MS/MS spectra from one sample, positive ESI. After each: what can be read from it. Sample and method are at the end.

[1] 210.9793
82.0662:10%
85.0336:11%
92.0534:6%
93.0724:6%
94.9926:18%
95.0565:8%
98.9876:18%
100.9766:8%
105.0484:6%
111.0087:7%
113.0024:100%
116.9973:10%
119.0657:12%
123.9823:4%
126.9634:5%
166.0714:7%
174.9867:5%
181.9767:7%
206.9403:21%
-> Mass differences fit H3PO4 to 113.0024. Retention time: 0.9 min.

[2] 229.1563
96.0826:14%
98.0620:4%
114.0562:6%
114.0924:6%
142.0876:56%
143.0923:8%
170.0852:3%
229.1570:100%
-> [M]+ of C11H21N2O3; best candidate, uncertain: Tmap, CC(C(=O)N1CCCC1C(=O)[O-])[N+](C)(C)C. (p = 0.68). Retention time: 0.9 min.
Candidates, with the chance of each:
  Tmap, CC(C(=O)N1CCCC1C(=O)[O-])[N+](C)(C)C as [M]+, p=68%
  C[N+](C)(C)CCC(=O)N1CCCC1C(=O)O as [M]+ (in silico), p=3%
  none of these, p=29%
Assigned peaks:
  229.1570 C11H21N2O3+ (precursor)
  142.0876 C7H12NO2+ (loss of C4H9NO)
  114.0924 C6H12NO+
  114.0562 C5H8NO2+
  98.0620 C5H8NO+
  96.0826 C6H10N+

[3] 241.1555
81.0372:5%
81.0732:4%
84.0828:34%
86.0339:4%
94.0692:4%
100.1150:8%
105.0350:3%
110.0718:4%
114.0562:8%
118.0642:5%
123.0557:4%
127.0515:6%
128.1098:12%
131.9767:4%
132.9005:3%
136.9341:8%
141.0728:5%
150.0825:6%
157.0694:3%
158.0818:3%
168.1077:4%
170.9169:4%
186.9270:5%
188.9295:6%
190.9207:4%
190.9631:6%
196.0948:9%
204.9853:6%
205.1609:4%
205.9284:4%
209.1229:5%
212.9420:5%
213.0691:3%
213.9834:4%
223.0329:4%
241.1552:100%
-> Ion formula probably C12H21N2O3+. A better scan would help confirm this. Retention time: 1.0 min.

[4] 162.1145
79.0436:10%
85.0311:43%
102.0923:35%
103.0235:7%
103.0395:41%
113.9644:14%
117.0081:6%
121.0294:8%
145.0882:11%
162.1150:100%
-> Composition C7H16NO3+; not identified further. Likely class: Organonitrogen compounds. (p = 1.00). Retention time: 0.9 min.
Assigned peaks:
  162.1150 C7H16NO3+ (precursor)
  145.0882 C7H13O3+ (loss of NH3)
  103.0395 C4H7O3+ (loss of C3H9N)
  102.0923 C5H12NO+ (loss of C2H4O2)

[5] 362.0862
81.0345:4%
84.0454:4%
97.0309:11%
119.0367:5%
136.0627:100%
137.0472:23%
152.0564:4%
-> Ion C11H17N5O7P+, likely [M+H]+ of C11H16N5O7P; structure open. (p = 0.85). Retention time: 1.1 min.
Candidates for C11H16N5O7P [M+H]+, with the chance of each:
  COP(=O)(O)OCC1OC(n2cnc3c(N)ncnc32)C(O)C1O, p=30%
  none of these, p=70%
Assigned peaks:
  97.0309 C5H5O2+
  84.0454 C4H6NO+
  81.0345 C5H5O+

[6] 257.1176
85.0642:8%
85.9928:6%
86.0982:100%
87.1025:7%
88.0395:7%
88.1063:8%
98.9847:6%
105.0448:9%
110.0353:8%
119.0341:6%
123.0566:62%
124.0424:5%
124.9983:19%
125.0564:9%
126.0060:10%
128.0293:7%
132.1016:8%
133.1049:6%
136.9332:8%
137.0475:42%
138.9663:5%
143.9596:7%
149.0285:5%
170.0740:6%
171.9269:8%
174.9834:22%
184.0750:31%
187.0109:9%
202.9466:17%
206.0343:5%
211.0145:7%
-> Small ions: 86.0982 C5H12N+. Retention time: 0.6 min.

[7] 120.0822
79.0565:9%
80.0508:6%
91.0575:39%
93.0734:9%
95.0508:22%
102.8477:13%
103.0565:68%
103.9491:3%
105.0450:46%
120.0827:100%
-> Ion formula probably C8H10N+. A better scan would help confirm this. Retention time: 1.2 min.

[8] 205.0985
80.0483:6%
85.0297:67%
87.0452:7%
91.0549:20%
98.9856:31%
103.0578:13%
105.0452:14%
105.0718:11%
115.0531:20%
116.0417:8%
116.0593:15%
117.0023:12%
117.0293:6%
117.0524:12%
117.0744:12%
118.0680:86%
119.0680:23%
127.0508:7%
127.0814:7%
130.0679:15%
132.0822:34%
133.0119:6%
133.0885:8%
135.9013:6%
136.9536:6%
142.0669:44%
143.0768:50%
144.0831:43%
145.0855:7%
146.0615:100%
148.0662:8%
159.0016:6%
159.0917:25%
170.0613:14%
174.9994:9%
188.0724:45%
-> [M+H]+ of C11H12N2O2; best candidate, uncertain: Tryptophan, NC(Cc1c[nH]c2ccccc12)C(=O)O. Likely class: Indoles and derivatives. (p = 0.68). Retention time: 0.7 min.
Candidates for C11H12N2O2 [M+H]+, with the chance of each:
  Tryptophan, NC(Cc1c[nH]c2ccccc12)C(=O)O, p=68%
  none of these, p=32%
Assigned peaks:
  188.0724 C11H10NO2+ (loss of NH3)
  170.0613 C11H8NO+ (loss of H2O + NH3)
  159.0917 C10H11N2+ (loss of CH2O2)
  146.0615 C9H8NO+ (loss of C2H5NO)
  144.0831 C10H10N+ (loss of CH3NO2)
  142.0669 C10H8N+ (loss of CH5NO2)
  132.0822 C9H10N+ (loss of C2H3NO2)
  130.0679 C9H8N+ (loss of C2H5NO2)
  127.0508 C5H7N2O2+ (loss of C6H6)
  105.0718 C8H9+
  105.0452 C6H5N2+
  91.0549 C7H7+
  87.0452 C4H7O2+
  85.0297 C4H5O2+

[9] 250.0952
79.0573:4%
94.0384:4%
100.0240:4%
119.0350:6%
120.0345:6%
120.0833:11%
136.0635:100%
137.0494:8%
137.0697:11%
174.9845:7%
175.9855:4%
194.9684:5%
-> Ion formula probably C10H12N5O3+. (p = 0.54). Retention time: 0.8 min.
Assigned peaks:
  136.0635 C5H6N5+
  120.0833 C8H10N+
  119.0350 C5H3N4+

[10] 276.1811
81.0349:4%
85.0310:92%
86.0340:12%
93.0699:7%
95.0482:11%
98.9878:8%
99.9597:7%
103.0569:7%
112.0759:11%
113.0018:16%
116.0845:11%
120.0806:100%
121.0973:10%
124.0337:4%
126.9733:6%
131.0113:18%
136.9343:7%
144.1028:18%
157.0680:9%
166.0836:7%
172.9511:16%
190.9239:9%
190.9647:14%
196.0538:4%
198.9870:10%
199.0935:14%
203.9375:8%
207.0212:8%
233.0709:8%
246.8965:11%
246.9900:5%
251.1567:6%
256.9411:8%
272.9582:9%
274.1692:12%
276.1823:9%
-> Ion formula probably C13H26NO5+. A better scan would help confirm this. Much of the strong signal is not assigned to this ion. Retention time: 0.9 min.

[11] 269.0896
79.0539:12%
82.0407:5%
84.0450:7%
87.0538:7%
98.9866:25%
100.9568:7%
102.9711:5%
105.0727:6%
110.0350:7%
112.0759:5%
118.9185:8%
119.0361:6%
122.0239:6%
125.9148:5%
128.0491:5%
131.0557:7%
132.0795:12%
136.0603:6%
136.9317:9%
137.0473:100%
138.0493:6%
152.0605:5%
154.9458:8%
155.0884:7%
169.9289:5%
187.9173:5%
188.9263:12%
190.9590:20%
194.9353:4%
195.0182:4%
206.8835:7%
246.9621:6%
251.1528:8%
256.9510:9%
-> Ion C10H13N4O5+, likely [M+H]+ of C10H12N4O5; structure open. (p = 0.86). Retention time: 1.2 min.
Candidates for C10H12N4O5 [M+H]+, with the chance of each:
  Allopurinol riboside, OCC1OC(n2ncc3c(O)ncnc32)C(O)C1O, p=38%
  Inosine, O=c1nc[nH]c2c1ncn2C1OC(CO)C(O)C1O, p=13%
  none of these, p=49%
Assigned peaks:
  137.0473 C5H5N4O+
  128.0491 C9H6N+
  122.0239 C6H4NO2+
  112.0759 C6H10NO+
  110.0350 C4H4N3O+
  84.0450 C4H6NO+
  82.0407 C3H4N3+
  79.0539 C6H7+

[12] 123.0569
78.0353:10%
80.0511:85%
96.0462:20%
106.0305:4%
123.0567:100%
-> Mass differences fit HCN to 96.0462, HNCO to 80.0511, CH3NO to 78.0353. Small ions: 80.0511 C5H6N+, 78.0353 C5H4N+. Retention time: 0.9 min.

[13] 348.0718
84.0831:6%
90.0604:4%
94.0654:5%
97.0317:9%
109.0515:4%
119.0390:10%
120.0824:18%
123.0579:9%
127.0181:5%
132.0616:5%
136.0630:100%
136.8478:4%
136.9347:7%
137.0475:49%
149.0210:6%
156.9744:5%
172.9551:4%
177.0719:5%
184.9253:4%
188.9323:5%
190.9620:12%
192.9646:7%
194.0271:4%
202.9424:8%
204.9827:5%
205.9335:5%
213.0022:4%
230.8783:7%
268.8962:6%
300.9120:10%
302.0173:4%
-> [M+H]+ of C10H14N5O7P; probably adenosine 5'-monophosphate, Nc1ncnc2c1ncn2C1OC(COP(=O)(O)O)C(O)C1O or a near isomer. Likely class: Purine nucleotides. (p = 0.89). Retention time: 0.8 min.
Candidates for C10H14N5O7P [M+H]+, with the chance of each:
  adenosine 5'-monophosphate, Nc1ncnc2c1ncn2C1OC(COP(=O)(O)O)C(O)C1O, p=28%
  2'-Adenylic acid, Nc1ncnc2c1ncn2C1OC(CO)C(O)C1OP(=O)(O)O, p=8%
  N=c1ncn(C2OC(COP(=O)(O)O)C(O)C2O)c2nc[nH]c12, p=6%
  3'-AMP, Nc1ncnc2c1ncn2C1OC(CO)C(OP(=O)(O)O)C1O, p=3%
  Alpha-adenosine monophosphate, Nc1ncnc2ncn(C3OC(COP(=O)(O)O)C(O)C3O)c12, p=3%
  none of these, p=52%
Assigned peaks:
  302.0173 C9H9N3O7P+ (loss of CH6N2)
  120.0824 C8H10N+
  94.0654 C6H8N+
  84.0831 C5H10N+

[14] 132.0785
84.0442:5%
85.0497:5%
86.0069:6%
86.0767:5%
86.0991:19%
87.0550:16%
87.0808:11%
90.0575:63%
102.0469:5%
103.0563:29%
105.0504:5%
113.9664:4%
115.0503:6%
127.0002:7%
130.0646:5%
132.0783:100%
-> Likely Creatine, CN(CC(=O)O)C(=N)N (C4H9N3O2, [M+H]+). Likely class: Carboxylic acids and derivatives. (p = 0.82). Retention time: 0.9 min.
Candidates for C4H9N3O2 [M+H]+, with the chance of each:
  Creatine, CN(CC(=O)O)C(=N)N, p=82%
  2-carbamimidamidopropanoic acid, CC(NC(=N)N)C(=O)O, p=3%
  none of these, p=15%
Assigned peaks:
  132.0783 C4H10N3O2+ (precursor)
  115.0503 C4H7N2O2+ (loss of NH3)
  90.0575 C3H8NO2+ (loss of CH2N2)
  87.0550 C3H7N2O+ (loss of CH3NO)

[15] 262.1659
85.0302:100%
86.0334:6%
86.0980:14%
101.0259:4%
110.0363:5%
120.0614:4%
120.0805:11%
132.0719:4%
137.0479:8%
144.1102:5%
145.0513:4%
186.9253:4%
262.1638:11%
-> Ion formula probably C12H24NO5+. (p = 0.65). Retention time: 0.6 min.
Assigned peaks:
  145.0513 C6H9O4+
  120.0805 C8H10N+
  101.0259 C4H5O3+
  86.0980 C5H12N+
  85.0302 C4H5O2+

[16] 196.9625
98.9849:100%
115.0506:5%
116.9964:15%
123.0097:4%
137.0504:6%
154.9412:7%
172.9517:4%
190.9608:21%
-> Reads as inorganic or metal-containing ion. (p = 0.80). Retention time: 0.7 min.

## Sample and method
Species: Mus musculus
Acquired on: maXis
Preparation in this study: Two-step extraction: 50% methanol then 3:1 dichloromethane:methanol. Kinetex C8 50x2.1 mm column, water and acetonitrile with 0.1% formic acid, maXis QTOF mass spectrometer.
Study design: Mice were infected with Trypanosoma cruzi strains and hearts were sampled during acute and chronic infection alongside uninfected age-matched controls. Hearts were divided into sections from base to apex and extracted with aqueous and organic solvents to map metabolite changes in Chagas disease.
Material: heart tissue
Health: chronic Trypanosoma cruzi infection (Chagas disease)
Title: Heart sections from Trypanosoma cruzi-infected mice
